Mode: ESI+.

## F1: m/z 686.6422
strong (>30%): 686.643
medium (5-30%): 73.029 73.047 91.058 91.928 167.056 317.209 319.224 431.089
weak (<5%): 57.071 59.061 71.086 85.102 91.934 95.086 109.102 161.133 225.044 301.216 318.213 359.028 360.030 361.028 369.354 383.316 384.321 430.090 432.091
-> Composition C43H85NNaO3+; not identified further. This ion alone may not settle the call. tR 908 s.

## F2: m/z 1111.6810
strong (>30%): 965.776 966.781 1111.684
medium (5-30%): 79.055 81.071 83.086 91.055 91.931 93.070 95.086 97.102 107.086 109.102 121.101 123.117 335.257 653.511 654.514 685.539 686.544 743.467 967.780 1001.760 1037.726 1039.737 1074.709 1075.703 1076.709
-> Mass differences fit HCl to 1075.703. By mass alone: 109.102 C8H13+, 107.086 C8H11+, 97.102 C7H13+, 95.086 C7H11+, 93.070 C7H9+, 91.055 C7H7+, 83.086 C6H11+, 81.071 C6H9+, 79.055 C6H7+. Often a marker: 91.055 (benzyl or tropylium); isomers are possible. tR 909 s.

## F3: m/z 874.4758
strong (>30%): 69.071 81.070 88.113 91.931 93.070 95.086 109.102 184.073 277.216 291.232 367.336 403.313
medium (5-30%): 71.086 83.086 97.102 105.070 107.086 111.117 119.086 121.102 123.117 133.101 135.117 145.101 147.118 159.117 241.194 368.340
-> By mass alone: 147.118 C11H15+, 123.117 C9H15+, 111.117 C8H15+, 109.102 C8H13+, 105.070 C8H9+, 97.102 C7H13+, 95.086 C7H11+, 93.070 C7H9+, 88.113 C5H14N+, 83.086 C6H11+, 81.070 C6H9+, 71.086 C5H11+, 69.071 C5H9+. tR 910 s.

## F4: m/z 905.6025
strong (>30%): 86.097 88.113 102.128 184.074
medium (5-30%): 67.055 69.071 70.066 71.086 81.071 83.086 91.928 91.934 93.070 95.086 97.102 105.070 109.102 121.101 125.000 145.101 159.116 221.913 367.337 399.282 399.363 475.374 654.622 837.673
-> By mass alone: 109.102 C8H13+, 102.128 C6H16N+, 97.102 C7H13+, 95.086 C7H11+, 93.070 C7H9+, 88.113 C5H14N+, 86.097 C5H12N+, 83.086 C6H11+, 81.071 C6H9+, 71.086 C5H11+, 70.066 C4H8N+, 69.071 C5H9+, 67.055 C5H7+. Often a marker: 70.066 (proline immonium); isomers are possible. tR 910 s.

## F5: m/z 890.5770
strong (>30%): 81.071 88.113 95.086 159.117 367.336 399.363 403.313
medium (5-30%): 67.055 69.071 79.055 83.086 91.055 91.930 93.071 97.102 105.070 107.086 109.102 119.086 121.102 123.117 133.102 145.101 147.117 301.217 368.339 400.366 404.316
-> Best ion formula, uncertain: C46H85NO13P+. The call may need more than this one scan. tR 910 s.
Peak formulas, by exact mass: m/z 399.363 C28H47O+; m/z 367.336 C27H43+; m/z 301.217 C20H29O2+; m/z 159.117 C12H15+; m/z 147.117 C11H15+; m/z 145.101 C11H13+; m/z 133.102 C10H13+; m/z 123.117 C9H15+; m/z 121.102 C9H13+; m/z 119.086 C9H11+; m/z 109.102 C8H13+; m/z 107.086 C8H11+; m/z 105.070 C8H9+; m/z 97.102 C7H13+; m/z 95.086 C7H11+; m/z 93.071 C7H9+; m/z 91.055 C7H7+; m/z 83.086 C6H11+; m/z 81.071 C6H9+; m/z 79.055 C6H7+; m/z 69.071 C5H9+; m/z 67.055 C5H7+

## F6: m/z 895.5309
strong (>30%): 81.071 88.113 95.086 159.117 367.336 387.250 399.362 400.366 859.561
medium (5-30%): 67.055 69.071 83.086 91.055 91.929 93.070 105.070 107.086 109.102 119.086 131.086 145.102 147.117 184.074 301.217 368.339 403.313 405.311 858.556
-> Mass differences fit HCl to 859.561. By mass alone: 131.086 C10H11+, 119.086 C9H11+, 109.102 C8H13+, 107.086 C8H11+, 105.070 C8H9+, 95.086 C7H11+, 93.070 C7H9+, 91.055 C7H7+, 88.113 C5H14N+, 83.086 C6H11+, 81.071 C6H9+, 69.071 C5H9+, 67.055 C5H7+. Often a marker: 91.055 (benzyl or tropylium); isomers are possible. tR 910 s.

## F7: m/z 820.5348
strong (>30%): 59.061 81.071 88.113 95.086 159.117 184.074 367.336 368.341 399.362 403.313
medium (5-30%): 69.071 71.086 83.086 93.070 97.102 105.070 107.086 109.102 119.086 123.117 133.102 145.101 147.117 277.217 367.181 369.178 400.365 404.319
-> By mass alone: 133.102 C10H13+, 109.102 C8H13+, 107.086 C8H11+, 105.070 C8H9+, 97.102 C7H13+, 95.086 C7H11+, 93.070 C7H9+, 88.113 C5H14N+, 83.086 C6H11+, 81.071 C6H9+, 71.086 C5H11+, 69.071 C5H9+, 59.061 C2H7N2+. tR 910 s.

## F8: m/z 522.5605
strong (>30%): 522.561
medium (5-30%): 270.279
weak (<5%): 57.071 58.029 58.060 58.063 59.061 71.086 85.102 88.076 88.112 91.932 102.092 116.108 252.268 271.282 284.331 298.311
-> C35H72NO+; most likely C35H71NO as [M+H]+. No structure assigned. tR 911 s.
Peak formulas, by exact mass: m/z 522.561 precursor; m/z 298.311 C19H40NO+; m/z 284.331 C19H42N+; m/z 270.279 C17H36NO+; m/z 252.268 C17H34N+; m/z 116.108 C6H14NO+; m/z 102.092 C5H12NO+; m/z 88.112 C5H14N+; m/z 88.076 C4H10NO+; m/z 85.102 C6H13+; m/z 71.086 C5H11+; m/z 58.029 C2H4NO+; m/z 57.071 C4H9+
Candidates for C35H71NO [M+H]+, with the chance of each: CCCCCCCCCCCCCCCCCCN(C)C(=O)CCCCCCCCCCCCCCC (in silico) (0.18); N-octadecylheptadecanamide, CCCCCCCCCCCCCCCCCCNC(=O)CCCCCCCCCCCCCCCC (0.03); other (0.79)

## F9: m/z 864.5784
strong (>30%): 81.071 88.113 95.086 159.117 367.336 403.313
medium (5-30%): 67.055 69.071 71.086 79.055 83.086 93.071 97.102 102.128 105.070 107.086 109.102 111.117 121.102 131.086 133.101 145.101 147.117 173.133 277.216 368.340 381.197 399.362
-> By mass alone: 111.117 C8H15+, 109.102 C8H13+, 107.086 C8H11+, 105.070 C8H9+, 102.128 C6H16N+, 97.102 C7H13+, 95.086 C7H11+, 93.071 C7H9+, 88.113 C5H14N+, 83.086 C6H11+, 81.071 C6H9+, 79.055 C6H7+, 71.086 C5H11+, 69.071 C5H9+, 67.055 C5H7+. tR 911 s.

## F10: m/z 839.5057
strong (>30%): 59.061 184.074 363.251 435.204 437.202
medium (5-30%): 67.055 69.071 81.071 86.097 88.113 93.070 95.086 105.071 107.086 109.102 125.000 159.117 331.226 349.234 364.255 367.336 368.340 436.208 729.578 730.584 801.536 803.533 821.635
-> Mass differences fit HCl to 803.533. By mass alone: 109.102 C8H13+, 105.071 C8H9+, 95.086 C7H11+, 93.070 C7H9+, 88.113 C5H14N+, 86.097 C5H12N+, 81.071 C6H9+, 69.071 C5H9+, 67.055 C5H7+, 59.061 C2H7N2+. tR 911 s.

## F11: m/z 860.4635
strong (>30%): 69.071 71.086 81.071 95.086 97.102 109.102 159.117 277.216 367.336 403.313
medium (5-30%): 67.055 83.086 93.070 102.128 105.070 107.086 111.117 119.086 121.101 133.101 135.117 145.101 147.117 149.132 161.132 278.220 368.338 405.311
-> By mass alone: 111.117 C8H15+, 109.102 C8H13+, 107.086 C8H11+, 105.070 C8H9+, 102.128 C6H16N+, 97.102 C7H13+, 95.086 C7H11+, 93.070 C7H9+, 83.086 C6H11+, 81.071 C6H9+, 71.086 C5H11+, 69.071 C5H9+, 67.055 C5H7+. tR 912 s.

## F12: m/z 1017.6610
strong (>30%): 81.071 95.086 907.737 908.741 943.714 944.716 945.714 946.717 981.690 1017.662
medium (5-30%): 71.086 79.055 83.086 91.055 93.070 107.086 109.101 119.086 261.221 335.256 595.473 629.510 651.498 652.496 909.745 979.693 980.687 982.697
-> Mass differences fit HCl to 981.690. By mass alone: 119.086 C9H11+, 107.086 C8H11+, 95.086 C7H11+, 93.070 C7H9+, 91.055 C7H7+, 83.086 C6H11+, 81.071 C6H9+, 79.055 C6H7+, 71.086 C5H11+. tR 913 s.

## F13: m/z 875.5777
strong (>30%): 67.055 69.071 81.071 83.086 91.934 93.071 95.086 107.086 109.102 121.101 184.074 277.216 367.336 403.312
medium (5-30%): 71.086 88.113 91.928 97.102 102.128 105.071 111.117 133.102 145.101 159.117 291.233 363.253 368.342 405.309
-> By mass alone: 133.102 C10H13+, 111.117 C8H15+, 107.086 C8H11+, 105.071 C8H9+, 102.128 C6H16N+, 97.102 C7H13+, 95.086 C7H11+, 93.071 C7H9+, 88.113 C5H14N+, 83.086 C6H11+, 81.071 C6H9+, 71.086 C5H11+, 69.071 C5H9+, 67.055 C5H7+. tR 913 s.

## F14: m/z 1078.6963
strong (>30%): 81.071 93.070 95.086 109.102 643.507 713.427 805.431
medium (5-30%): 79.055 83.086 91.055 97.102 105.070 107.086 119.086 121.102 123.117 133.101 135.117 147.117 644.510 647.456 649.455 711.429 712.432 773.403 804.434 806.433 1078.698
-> By mass alone: 109.102 C8H13+, 107.086 C8H11+, 105.070 C8H9+, 97.102 C7H13+, 95.086 C7H11+, 93.070 C7H9+, 91.055 C7H7+, 83.086 C6H11+, 81.071 C6H9+, 79.055 C6H7+. Often a marker: 91.055 (benzyl or tropylium); isomers are possible. tR 913 s.

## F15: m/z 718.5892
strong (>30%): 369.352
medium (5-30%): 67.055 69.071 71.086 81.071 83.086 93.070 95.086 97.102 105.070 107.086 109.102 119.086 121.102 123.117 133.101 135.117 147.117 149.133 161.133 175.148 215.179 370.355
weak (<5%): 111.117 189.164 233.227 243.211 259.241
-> By mass alone: 121.102 C9H13+, 109.102 C8H13+, 107.086 C8H11+, 105.070 C8H9+, 97.102 C7H13+, 95.086 C7H11+, 93.070 C7H9+, 83.086 C6H11+, 81.071 C6H9+, 71.086 C5H11+, 69.071 C5H9+, 67.055 C5H7+. tR 914 s.

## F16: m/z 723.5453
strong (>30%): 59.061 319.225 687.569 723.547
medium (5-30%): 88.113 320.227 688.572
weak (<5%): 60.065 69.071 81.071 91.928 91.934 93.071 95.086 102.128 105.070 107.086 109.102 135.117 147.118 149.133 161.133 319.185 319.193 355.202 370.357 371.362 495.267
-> Mass differences fit HCl to 687.569. By mass alone: 88.113 C5H14N+, 59.061 C2H7N2+. tR 915 s.

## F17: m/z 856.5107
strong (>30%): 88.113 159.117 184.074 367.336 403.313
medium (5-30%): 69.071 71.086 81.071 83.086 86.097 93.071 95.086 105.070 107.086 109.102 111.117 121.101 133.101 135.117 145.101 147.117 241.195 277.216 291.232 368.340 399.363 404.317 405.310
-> By mass alone: 111.117 C8H15+, 109.102 C8H13+, 107.086 C8H11+, 105.070 C8H9+, 95.086 C7H11+, 93.071 C7H9+, 88.113 C5H14N+, 86.097 C5H12N+, 83.086 C6H11+, 81.071 C6H9+, 71.086 C5H11+, 69.071 C5H9+. tR 915 s.

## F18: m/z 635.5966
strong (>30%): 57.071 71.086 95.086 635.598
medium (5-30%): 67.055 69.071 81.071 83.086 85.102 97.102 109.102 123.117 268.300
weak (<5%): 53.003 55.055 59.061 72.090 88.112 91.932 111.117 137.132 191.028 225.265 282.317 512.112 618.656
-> Best ion formula, uncertain: C41H79O4+. tR 916 s.
Peak formulas, by exact mass: m/z 635.598 precursor; m/z 123.117 C9H15+; m/z 111.117 C8H15+; m/z 109.102 C8H13+; m/z 97.102 C7H13+; m/z 95.086 C7H11+; m/z 85.102 C6H13+; m/z 83.086 C6H11+; m/z 81.071 C6H9+; m/z 71.086 C5H11+; m/z 69.071 C5H9+; m/z 67.055 C5H7+; m/z 57.071 C4H9+; m/z 55.055 C4H7+

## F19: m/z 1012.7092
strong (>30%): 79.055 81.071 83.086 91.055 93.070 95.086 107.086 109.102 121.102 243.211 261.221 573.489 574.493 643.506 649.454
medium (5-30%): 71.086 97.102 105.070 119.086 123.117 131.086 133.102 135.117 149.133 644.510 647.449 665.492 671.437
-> By mass alone: 133.102 C10H13+, 123.117 C9H15+, 119.086 C9H11+, 109.102 C8H13+, 107.086 C8H11+, 105.070 C8H9+, 97.102 C7H13+, 95.086 C7H11+, 93.070 C7H9+, 91.055 C7H7+, 83.086 C6H11+, 81.071 C6H9+, 79.055 C6H7+, 71.086 C5H11+. Often a marker: 91.055 (benzyl or tropylium); isomers are possible. tR 917 s.

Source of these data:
Organism: Homo sapiens
MS platform: Q-Exactive
Preparation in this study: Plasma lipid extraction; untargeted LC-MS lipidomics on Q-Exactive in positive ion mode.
Material: plasma
Method: positive mode LC-MS, Q-Exactive
Clinical group: normal control
Study: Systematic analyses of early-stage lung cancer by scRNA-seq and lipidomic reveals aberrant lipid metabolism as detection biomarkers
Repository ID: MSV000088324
